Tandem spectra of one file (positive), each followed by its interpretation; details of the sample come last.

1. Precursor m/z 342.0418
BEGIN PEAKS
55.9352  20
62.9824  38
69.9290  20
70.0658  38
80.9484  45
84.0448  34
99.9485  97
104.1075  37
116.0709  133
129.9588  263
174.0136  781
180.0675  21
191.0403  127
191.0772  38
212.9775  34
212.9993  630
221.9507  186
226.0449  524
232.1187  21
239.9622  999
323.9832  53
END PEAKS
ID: Losses from the precursor: C5H7NO3 to 212.9993. Fragments with one fitting formula: 116.0709 C5H10NO2+. Observed at 0.5 min.

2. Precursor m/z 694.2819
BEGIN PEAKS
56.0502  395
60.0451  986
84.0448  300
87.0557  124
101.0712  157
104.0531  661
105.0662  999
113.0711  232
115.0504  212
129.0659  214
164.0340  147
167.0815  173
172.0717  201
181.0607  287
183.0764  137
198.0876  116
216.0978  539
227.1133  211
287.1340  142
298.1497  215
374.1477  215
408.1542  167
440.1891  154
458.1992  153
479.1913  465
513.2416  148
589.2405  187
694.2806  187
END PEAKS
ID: Fragments with one fitting formula: 172.0717 C6H10N3O3+, 129.0659 C5H9N2O2+, 115.0504 C4H7N2O2+, 113.0711 C5H9N2O+, 105.0662 C3H9N2O2+, 101.0712 C4H9N2O+, 87.0557 C3H7N2O+, 84.0448 C4H6NO+, 60.0451 C2H6NO+, 56.0502 C3H6N+. Possible markers: 84.0448 (glutamate or glutamine fragment). Observed at 0.6 min.

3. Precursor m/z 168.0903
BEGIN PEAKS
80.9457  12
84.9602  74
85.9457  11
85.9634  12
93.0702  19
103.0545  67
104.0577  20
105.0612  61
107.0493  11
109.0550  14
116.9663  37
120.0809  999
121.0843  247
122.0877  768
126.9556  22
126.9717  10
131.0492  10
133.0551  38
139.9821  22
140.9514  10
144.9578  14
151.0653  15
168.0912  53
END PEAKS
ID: Fragments with one fitting formula: 120.0809 C8H10N+, 103.0545 C8H7+. Possible markers: 120.0809 (phenylalanine immonium). Observed at 0.7 min.

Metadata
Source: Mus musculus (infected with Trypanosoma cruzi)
Instrument: Q Exactive
Extract: methanol (100%)
Health: acute Chagas disease
Latitude and longitude as deposited: 35.19 N, 97.44 W
Method: polar C18, positive mode, Q Exactive
Material: blood plasma
Treatment: vehicle
Study: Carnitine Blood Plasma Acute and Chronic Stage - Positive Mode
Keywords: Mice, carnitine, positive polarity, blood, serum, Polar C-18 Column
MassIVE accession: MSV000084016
